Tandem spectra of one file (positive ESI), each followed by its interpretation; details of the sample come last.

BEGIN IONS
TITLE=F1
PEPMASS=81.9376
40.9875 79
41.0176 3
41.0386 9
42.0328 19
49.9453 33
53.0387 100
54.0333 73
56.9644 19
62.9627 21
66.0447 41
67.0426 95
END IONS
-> Unknown.

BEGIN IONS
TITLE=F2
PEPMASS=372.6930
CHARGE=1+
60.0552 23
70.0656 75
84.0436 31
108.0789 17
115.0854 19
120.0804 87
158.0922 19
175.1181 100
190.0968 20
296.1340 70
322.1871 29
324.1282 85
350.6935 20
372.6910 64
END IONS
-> Low-mass fragments fit 158.0922 C6H12N3O2+, 120.0804 C8H10N+, 84.0436 C4H6NO+, 70.0656 C4H8N+.

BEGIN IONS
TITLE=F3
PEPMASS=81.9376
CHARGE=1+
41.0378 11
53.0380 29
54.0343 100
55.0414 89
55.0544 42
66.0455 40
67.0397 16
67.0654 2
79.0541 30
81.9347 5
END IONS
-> Unknown.

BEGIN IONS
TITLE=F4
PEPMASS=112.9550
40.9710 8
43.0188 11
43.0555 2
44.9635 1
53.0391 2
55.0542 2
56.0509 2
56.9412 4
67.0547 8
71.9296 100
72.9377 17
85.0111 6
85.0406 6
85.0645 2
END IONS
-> Likely inorganic or metal-containing ion. (p = 0.80).

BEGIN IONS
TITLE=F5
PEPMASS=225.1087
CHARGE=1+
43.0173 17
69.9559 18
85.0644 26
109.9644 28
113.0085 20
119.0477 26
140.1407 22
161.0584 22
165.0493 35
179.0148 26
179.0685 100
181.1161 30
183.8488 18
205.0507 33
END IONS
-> Low-mass fragments fit 85.0644 C5H9O+, 43.0173 C2H3O+.

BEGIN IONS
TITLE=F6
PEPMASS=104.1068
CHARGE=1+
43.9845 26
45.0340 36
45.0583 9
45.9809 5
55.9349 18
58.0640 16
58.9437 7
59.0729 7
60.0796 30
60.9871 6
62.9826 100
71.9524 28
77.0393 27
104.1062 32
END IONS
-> Ion formula probably C5H14NO+. The call may need more than this one scan. Some main peaks are unassigned, so the spectrum may be mixed.

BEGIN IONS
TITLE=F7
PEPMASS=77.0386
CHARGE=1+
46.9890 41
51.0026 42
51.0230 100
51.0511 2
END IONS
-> Ion formula probably C6H5+. (p = 0.57).
Peaks: m/z 51.0230 C4H3+ loss of C2H2

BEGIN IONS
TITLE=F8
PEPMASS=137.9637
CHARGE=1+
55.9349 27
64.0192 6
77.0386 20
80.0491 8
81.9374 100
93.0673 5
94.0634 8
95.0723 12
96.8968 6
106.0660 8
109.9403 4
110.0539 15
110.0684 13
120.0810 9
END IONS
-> Likely inorganic or metal-containing ion. (p = 0.80).

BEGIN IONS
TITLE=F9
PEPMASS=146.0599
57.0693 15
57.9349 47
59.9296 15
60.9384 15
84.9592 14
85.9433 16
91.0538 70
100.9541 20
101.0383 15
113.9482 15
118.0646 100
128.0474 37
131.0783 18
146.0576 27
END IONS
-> Ion formula C9H8NO+; adduct and structure open.

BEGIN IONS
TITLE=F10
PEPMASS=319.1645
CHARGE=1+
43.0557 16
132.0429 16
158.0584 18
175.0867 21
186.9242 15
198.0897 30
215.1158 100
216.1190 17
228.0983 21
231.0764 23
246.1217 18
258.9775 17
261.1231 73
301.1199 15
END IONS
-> Unassigned.

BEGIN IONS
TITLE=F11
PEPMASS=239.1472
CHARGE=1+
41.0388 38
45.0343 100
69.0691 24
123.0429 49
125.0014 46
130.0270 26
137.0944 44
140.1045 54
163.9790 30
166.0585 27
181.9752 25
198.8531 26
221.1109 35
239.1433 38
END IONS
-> Low-mass fragments fit 69.0691 C5H9+, 41.0388 C3H5+.

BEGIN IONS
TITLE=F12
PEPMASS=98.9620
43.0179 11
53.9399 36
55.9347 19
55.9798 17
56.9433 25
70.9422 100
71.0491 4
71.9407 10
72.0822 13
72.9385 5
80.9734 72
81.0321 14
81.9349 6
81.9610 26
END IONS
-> Likely inorganic or metal-containing ion. (p = 0.80).

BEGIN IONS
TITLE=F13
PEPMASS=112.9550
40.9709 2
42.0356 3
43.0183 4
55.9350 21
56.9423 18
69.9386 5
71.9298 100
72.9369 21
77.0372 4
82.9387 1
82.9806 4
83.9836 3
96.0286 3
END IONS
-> Likely inorganic or metal-containing ion. (p = 0.80).

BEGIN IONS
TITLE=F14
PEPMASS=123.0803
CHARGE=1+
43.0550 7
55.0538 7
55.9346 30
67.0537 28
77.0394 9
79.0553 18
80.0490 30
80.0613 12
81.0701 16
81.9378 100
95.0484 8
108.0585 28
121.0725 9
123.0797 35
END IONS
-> Ion C8H11O+, likely [M+H]+ of C8H10O; structure open. Some main peaks are unassigned, so the spectrum may be mixed.

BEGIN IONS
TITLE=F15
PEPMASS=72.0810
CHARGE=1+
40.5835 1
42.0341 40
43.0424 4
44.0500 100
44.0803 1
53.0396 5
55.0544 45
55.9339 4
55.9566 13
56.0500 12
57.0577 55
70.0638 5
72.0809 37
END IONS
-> Ion formula probably C4H10N+. (p = 0.64).
Peaks: m/z 72.0809 C4H10N+ precursor; m/z 56.0500 C3H6N+ loss of CH4; m/z 55.0544 C4H7+ loss of NH3; m/z 44.0500 C2H6N+ loss of C2H4; m/z 42.0341 C2H4N+ loss of C2H6

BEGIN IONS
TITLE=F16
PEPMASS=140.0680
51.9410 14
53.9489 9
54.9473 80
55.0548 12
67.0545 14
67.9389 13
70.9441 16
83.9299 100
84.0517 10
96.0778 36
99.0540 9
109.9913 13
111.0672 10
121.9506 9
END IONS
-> Likely inorganic or metal-containing ion. A better scan would help confirm this. (p = 0.78).

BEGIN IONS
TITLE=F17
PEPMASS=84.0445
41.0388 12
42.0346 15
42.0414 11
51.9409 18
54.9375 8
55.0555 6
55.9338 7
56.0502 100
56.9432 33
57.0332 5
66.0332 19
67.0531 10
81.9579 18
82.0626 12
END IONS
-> Ion formula probably C4H6NO+. The call may need more than this one scan. (p = 0.65).
Peaks: m/z 66.0332 C4H4N+ loss of H2O; m/z 57.0332 C3H5O+ loss of HCN; m/z 56.0502 C3H6N+ loss of CO; m/z 42.0346 C2H4N+ loss of C2H2O; m/z 41.0388 C3H5+ loss of HNCO

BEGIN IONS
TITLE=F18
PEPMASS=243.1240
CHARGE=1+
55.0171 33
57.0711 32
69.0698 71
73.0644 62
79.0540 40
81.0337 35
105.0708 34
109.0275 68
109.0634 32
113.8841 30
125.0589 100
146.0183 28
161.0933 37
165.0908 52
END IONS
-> Low-mass fragments fit 81.0337 C5H5O+, 79.0540 C6H7+, 73.0644 C4H9O+, 69.0698 C5H9+, 55.0171 C3H3O+.

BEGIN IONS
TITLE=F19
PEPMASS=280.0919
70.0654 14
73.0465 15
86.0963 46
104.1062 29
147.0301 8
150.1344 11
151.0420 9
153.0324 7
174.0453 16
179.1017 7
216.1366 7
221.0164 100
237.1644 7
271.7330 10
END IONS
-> Ion formula C8H20NNaO6P+; adduct and structure open.

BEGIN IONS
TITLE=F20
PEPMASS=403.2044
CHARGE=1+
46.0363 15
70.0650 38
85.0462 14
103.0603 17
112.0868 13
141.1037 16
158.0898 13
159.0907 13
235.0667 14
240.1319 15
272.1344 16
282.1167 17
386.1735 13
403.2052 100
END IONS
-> Low-mass fragments fit 159.0907 C10H11N2+, 112.0868 C5H10N3+, 70.0650 C4H8N+.

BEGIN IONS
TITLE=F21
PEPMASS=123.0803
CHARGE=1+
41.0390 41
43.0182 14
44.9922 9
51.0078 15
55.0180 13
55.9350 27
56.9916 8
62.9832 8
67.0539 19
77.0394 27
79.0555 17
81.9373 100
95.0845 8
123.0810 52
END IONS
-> Ion formula probably C8H11O+. The call may need more than this one scan.

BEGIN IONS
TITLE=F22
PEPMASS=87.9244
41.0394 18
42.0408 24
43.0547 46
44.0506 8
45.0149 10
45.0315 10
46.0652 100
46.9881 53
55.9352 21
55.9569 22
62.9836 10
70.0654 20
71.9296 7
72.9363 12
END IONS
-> No annotation.

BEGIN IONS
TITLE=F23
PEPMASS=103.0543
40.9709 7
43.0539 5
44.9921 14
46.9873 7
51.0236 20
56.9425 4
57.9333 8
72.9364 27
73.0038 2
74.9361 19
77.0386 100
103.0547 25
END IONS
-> Ion formula probably C8H7+. The call may need more than this one scan. (p = 0.56).
Peaks: m/z 103.0547 C8H7+ precursor; m/z 77.0386 C6H5+ loss of C2H2; m/z 51.0236 C4H3+ loss of C4H4

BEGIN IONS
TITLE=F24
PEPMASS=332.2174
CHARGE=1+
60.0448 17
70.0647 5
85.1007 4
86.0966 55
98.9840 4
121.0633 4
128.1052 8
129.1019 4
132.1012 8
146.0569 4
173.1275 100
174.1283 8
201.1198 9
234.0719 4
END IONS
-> [M+H]+ of C15H29N3O5; a weak lead is Ser-Ile-Leu, CCC(C)C(NC(=O)C(N)CO)C(=O)NC(CC(C)C)C(=O)O or something close to it. Class: Carboxylic acids and derivatives. (p = 0.51).
Peaks: m/z 173.1275 C8H17N2O2+ loss of C7H13NO3; m/z 132.1012 C6H14NO2+; m/z 86.0966 C5H12N+; m/z 85.1007 C6H13+; m/z 70.0647 C4H8N+; m/z 60.0448 C2H6NO+
Structure candidates for C15H29N3O5 [M+H]+, most likely first: Ser-Ile-Ile, CCC(C)C(NC(=O)C(NC(=O)C(N)CO)C(C)CC)C(=O)O: 16%; Ser-Ile-Leu, CCC(C)C(NC(=O)C(N)CO)C(=O)NC(CC(C)C)C(=O)O: 10%; Ser-Leu-Leu, CC(C)CC(NC(=O)C(CC(C)C)NC(=O)C(N)CO)C(=O)O: 4%; Ser-Leu-Ile, CCC(C)C(NC(=O)C(CC(C)C)NC(=O)C(N)CO)C(=O)O: 4%; not listed: 66%

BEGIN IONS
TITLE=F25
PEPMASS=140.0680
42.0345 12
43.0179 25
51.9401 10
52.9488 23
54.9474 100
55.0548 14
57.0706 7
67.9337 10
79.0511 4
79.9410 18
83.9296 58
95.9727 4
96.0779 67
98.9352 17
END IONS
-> Likely inorganic or metal-containing ion. (p = 0.80).

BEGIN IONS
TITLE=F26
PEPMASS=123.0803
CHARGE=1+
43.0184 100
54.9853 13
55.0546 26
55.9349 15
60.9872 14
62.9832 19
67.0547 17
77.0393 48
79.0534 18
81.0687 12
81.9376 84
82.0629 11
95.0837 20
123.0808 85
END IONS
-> Ion formula probably C8H11O+. The call may need more than this one scan. (p = 0.79).
Peaks: m/z 123.0808 C8H11O+ precursor; m/z 81.0687 C6H9+ loss of C2H2O; m/z 79.0534 C6H7+ loss of C2H4O; m/z 77.0393 C6H5+ loss of C2H6O; m/z 67.0547 C5H7+ loss of C3H4O; m/z 55.0546 C4H7+ loss of C4H4O; m/z 43.0184 C2H3O+ loss of C6H8

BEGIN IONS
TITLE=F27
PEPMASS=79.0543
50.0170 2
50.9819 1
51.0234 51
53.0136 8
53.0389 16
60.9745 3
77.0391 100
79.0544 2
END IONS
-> Ion formula probably C6H7+.

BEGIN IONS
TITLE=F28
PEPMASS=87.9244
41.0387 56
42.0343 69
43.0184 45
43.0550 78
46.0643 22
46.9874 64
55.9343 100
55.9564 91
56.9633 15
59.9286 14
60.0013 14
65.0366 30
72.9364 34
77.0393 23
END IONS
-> Likely inorganic or metal-containing ion. (p = 0.80).

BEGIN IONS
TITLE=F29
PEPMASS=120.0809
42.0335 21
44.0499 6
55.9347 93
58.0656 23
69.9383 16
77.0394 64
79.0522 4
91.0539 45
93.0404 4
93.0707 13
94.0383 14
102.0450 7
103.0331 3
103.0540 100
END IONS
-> Ion formula probably C8H10N+. Another ion of the same compound would help confirm this. (p = 0.54).
Peaks: m/z 103.0540 C8H7+ loss of NH3; m/z 91.0539 C7H7+ loss of CH3N; m/z 77.0394 C6H5+ loss of C2H5N; m/z 44.0499 C2H6N+ loss of C6H4; m/z 42.0335 C2H4N+ loss of C6H6

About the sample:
Species: Homo sapiens
Instrument: 6545 Q-TOF LC/MS
Dataset: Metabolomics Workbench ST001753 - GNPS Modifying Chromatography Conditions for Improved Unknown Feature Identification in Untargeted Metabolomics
Tags: GNPS
